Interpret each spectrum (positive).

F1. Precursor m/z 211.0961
- low, <5%: 89.053,95.083,99.044,114.132,150.026,150.060,151.140,163.028,170.032,203.020,209.067
- mid, 5-30%: 105.034 [C7H5O+ benzoyl],123.116 [C9H15+ (C2O4 lost)],211.097 [precursor]
- high, >30%: 149.060 [C9H9O2+ (*CCOC(=O)c1ccccc1)]
Best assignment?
Likely 2-(2-Hydroxyethoxy)ethyl benzoate, O=C(OCCOCCO)c1ccccc1 (C11H14O4, [M+H]+). A better scan would help confirm this. Estimated probability 0.77. RT 59 s.
Structure candidates for C11H14O4 [M+H]+, most likely first: 2-(2-Hydroxyethoxy)ethyl benzoate, O=C(OCCOCCO)c1ccccc1 77% | none of these 23%

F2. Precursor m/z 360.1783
- low, <5%: 165.872,193.113,207.000,343.160
- mid, 5-30%: 163.030,164.080,167.052,182.990,191.068 [C11H11O3+ (C9H15NO2 lost)],229.062,263.052,265.054,317.226,322.228,337.216
- high, >30%: 105.036,163.076 [C10H11O2+ (C10H15NO3 lost)]
Best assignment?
[M+NH4]+ of C20H22O5; probably Di(propylene glycol) dibenzoate, CC(COCC(C)OC(=O)c1ccccc1)OC(=O)c1ccccc1 or a near isomer. A better scan would help confirm this. Estimated probability 0.79. RT 60 s.
Structure candidates for C20H22O5 [M+NH4]+, most likely first: Di(propylene glycol) dibenzoate, CC(COCC(C)OC(=O)c1ccccc1)OC(=O)c1ccccc1 46% | 2-(2-benzoyloxypropoxy)propyl benzoate, CC(COC(=O)c1ccccc1)OCC(C)OC(=O)c1ccccc1 19% | 2-(1-benzoyloxypropan-2-yloxy)propyl benzoate, CC(COC(=O)c1ccccc1)OC(C)COC(=O)c1ccccc1 9% | 3-(3-benzoyloxypropoxy)propyl benzoate, O=C(OCCCOCCCOC(=O)c1ccccc1)c1ccccc1 8% | none of these 18%

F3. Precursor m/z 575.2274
- low, <5%: 221.026 [C5H10NaO8+],315.189,326.179,338.065,367.124
- mid, 5-30%: 232.998,261.073,267.991,313.123,321.126 [C22H18NaO+],340.220,349.084,365.009,366.119,555.168
- high, >30%: 261.107 [C13H18NaO4+],337.104,365.132
What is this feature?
Ion C31H36NaO9+, likely [M+Na]+ of C31H36O9; structure open. A better scan would help confirm this. Estimated probability 0.73. RT 62 s.

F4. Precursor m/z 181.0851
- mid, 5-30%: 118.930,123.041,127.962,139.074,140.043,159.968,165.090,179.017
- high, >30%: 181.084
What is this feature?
Ion C10H13O3+, likely [M+H]+ of C10H12O3; structure open. RT 64 s.

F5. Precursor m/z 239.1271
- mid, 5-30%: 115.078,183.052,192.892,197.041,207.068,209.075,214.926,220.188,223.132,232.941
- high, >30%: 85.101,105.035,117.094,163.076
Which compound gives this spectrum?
Composition C13H19O4+; not identified further. A better scan would help confirm this. RT 64 s.

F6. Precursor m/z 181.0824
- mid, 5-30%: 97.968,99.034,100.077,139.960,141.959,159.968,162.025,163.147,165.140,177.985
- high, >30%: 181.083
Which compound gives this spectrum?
Not annotated. RT 65 s.

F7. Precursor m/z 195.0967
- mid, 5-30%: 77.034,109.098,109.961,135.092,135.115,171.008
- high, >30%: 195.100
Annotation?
Ion formula probably C9H16NaO3+. A better scan would help confirm this. RT 68 s.

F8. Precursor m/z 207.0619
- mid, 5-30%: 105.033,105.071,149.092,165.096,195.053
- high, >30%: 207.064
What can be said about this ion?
Ion formula probably C9H12NaO4+. RT 68 s.

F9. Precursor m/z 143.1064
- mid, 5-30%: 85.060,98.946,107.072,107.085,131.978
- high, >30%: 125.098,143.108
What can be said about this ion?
Composition C8H15O2+; not identified further. A better scan would help confirm this. RT 78 s.

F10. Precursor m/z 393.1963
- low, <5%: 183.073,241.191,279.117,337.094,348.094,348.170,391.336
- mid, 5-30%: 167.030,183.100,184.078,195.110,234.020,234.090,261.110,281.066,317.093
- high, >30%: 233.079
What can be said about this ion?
Tentative formulas, best first: C17H34N2O4PS+ (75% of fragment height). RT 79 s.

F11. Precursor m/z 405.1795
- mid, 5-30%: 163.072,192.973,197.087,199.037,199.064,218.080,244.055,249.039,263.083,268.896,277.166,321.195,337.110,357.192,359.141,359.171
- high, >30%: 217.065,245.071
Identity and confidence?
Tentative formulas, best first: C16H29N4O6S+ (88% of fragment height). Precursor loses C2H6O to 359.141. RT 83 s.

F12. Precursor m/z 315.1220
- low, <5%: 142.936,150.020,157.046,183.085,259.103
- mid, 5-30%: 105.034 [C7H5O+],149.021,150.058
- high, >30%: 149.059 [C9H9O2+ (C9H10O3 lost)]
Identity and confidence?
[M+H]+ of C18H18O5; best candidate, uncertain: Diethylene glycol dibenzoate, O=C(OCCOCCOC(=O)c1ccccc1)c1ccccc1. A better scan would help confirm this. Estimated probability 0.63. RT 85 s.
Structure candidates for C18H18O5 [M+H]+, most likely first: Diethylene glycol dibenzoate, O=C(OCCOCCOC(=O)c1ccccc1)c1ccccc1 63% | none of these 37%

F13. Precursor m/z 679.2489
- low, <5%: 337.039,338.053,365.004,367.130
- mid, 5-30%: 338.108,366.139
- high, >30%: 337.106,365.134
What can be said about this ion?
Ion formula probably C35H35N8O5S+. A better scan would help confirm this. Estimated probability 0.65. RT 88 s.
Structure candidates for C35H34N8O5S [M+H]+, most likely first: [C-]#[N+]C(=Cc1cc2c(s1)-c1ccc(N(C)CCOC(=O)NCc3ccc(COc4nc(N)nc5nc[nH]c45)cc3)cc1C2(C)C)C(=O)OC 16% | COC(=O)C(C#N)=Cc1cc2c(s1)-c1ccc(N(C)CCOC(=O)NCc3ccc(COc4nc(N)nc5nc[nH]c45)cc3)cc1C2(C)C 7% | none of these 77%

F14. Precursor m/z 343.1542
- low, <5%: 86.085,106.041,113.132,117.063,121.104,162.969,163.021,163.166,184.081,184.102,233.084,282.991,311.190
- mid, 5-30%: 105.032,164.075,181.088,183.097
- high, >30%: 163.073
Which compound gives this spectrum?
Ion formula probably C20H23O5+. A better scan would help confirm this. Much of the strong signal is not assigned to this ion. RT 89 s.

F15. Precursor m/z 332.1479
- low, <5%: 149.093,215.021,217.045,235.103,285.153,295.181,315.053,315.077,316.130
- mid, 5-30%: 105.020 [C3H5O4+],149.027,150.065,166.063
- high, >30%: 149.059 [C9H9O2+ (C9H13NO3 lost)]
Which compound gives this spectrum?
Composition C18H22NO5+; not identified further. A better scan would help confirm this. Estimated probability 0.97. RT 89 s.

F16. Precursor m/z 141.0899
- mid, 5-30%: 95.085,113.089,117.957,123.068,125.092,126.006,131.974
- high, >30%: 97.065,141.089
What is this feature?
Tentative formulas, best first: C8H13O2+ (40% of fragment height). Precursor loses CH2O2 to 95.085. RT 92 s.

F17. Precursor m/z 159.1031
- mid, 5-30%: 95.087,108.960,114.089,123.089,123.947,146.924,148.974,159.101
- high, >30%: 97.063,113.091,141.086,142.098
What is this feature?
Ion formula probably C8H15O3+. A better scan would help confirm this. Much of the strong signal is not assigned to this ion. RT 94 s.

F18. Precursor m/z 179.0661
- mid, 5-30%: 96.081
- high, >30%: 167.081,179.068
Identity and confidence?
Ion formula probably C8H12NaO3+. Another ion of the same compound would help confirm this. RT 94 s.

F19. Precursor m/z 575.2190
- low, <5%: 233.008,337.707,395.445,414.239
- mid, 5-30%: 163.074,233.064,233.078 [C11H14NaO4+],261.108 [C13H18NaO4+],262.113,283.020 [C13H8NaO6+],338.083,339.217,366.132,409.040,431.167,512.063
- high, >30%: 337.103 [C18H18NaO5+],365.136
What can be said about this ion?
Ion C31H36NaO9+, likely [M+Na]+ of C31H36O9; structure open. Estimated probability 0.73. RT 94 s.

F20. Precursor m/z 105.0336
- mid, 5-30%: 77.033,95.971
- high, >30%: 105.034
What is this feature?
Ion formula probably C7H5O+. May be an in-source fragment. RT 95 s.

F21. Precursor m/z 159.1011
- mid, 5-30%: 95.086 [C7H11+ (CH2O2 + H2O lost)],96.086,97.068,113.090,114.098,123.079 [C8H11O+ (2 H2O lost)],142.090
- high, >30%: 141.091 [C8H13O2+ (H2O lost)]
Best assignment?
Ion C8H15O3+, likely [M+H]+ of C8H14O3; structure open. Estimated probability 0.85. RT 96 s.
Structure candidates for C8H14O3 [M+H]+, most likely first: 5-(1-hydroxyethyl)-3,4-dimethyloxolan-2-one, CC(O)C1OC(=O)C(C)C1C 22% | 4-(1-hydroxypropyl)-4-methyloxolan-2-one, CCC(O)C1(C)COC(=O)C1 6% | 4-[(2R)-1-hydroxypropan-2-yl]-3-methyloxolan-2-one, CC(CO)C1COC(=O)C1C 5% | none of these 67%

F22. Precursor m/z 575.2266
- mid, 5-30%: 183.094,243.091,260.950,261.061,262.999,337.199,338.107,339.092,339.128,366.104,366.140,367.018,367.098,367.147,368.977
- high, >30%: 261.108 [C13H18NaO4+],337.105,365.133 [C20H22NaO5+]
Identity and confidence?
Ion C31H36NaO9+, likely [M+Na]+ of C31H36O9; structure open. Estimated probability 0.73. RT 98 s.

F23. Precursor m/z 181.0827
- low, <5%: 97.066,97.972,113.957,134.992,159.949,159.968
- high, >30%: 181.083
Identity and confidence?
Ion formula probably C8H14NaO3+. Another ion of the same compound would help confirm this. RT 99 s.

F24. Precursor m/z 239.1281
- mid, 5-30%: 105.031,123.042 [C7H7O2+ (C6H12O2 lost)],133.084 [C6H13O3+ (C7H6O lost)],164.063,177.097,215.064,219.155,233.044
- high, >30%: 163.077 [C10H11O2+ (C3H8O2 lost)]
Annotation?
Ion C13H19O4+, likely [M+H]+ of C13H18O4; structure open. A better scan would help confirm this. Estimated probability 0.90. RT 99 s.
Structure candidates for C13H18O4 [M+H]+, most likely first: 1-(2-hydroxypropoxy)propan-2-yl benzoate, CC(O)COCC(C)OC(=O)c1ccccc1 30% | 3-(3-hydroxypropoxy)propyl benzoate, O=C(OCCCOCCCO)c1ccccc1 11% | 2-(2-hydroxypropoxy)propyl benzoate, CC(O)COC(C)COC(=O)c1ccccc1 5% | 1-(1-hydroxypropan-2-yloxy)propan-2-yl benzoate, CC(CO)OCC(C)OC(=O)c1ccccc1 5% | 2-(1-hydroxypropan-2-yloxy)propyl benzoate, CC(CO)OC(C)COC(=O)c1ccccc1 3% | none of these 46%

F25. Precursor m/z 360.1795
- mid, 5-30%: 123.117 [C9H15+],149.049,163.046,164.075,180.060,183.105,196.050,199.055,203.063,233.079 [C13H13O4+ (C7H13NO lost)],247.048,249.039,285.083,303.170
- high, >30%: 105.034 [C7H5O+],163.075 [C10H11O2+ (C10H15NO3 lost)]
Annotation?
[M+NH4]+ of C20H22O5; probably Di(propylene glycol) dibenzoate, CC(COCC(C)OC(=O)c1ccccc1)OC(=O)c1ccccc1 or a near isomer. A better scan would help confirm this. Estimated probability 0.79. RT 101 s.
Structure candidates for C20H22O5 [M+NH4]+, most likely first: Di(propylene glycol) dibenzoate, CC(COCC(C)OC(=O)c1ccccc1)OC(=O)c1ccccc1 46% | 2-(2-benzoyloxypropoxy)propyl benzoate, CC(COC(=O)c1ccccc1)OCC(C)OC(=O)c1ccccc1 19% | 2-(1-benzoyloxypropan-2-yloxy)propyl benzoate, CC(COC(=O)c1ccccc1)OC(C)COC(=O)c1ccccc1 9% | 3-(3-benzoyloxypropoxy)propyl benzoate, O=C(OCCCOCCCOC(=O)c1ccccc1)c1ccccc1 8% | none of these 18%

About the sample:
Organism: Homo sapiens
MS platform: maXis
Method: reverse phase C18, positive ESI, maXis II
Clinical group: deceased
Treatment: decomposition of donor body outdoors
Material: skin swab
Extract: 80% methanol
Data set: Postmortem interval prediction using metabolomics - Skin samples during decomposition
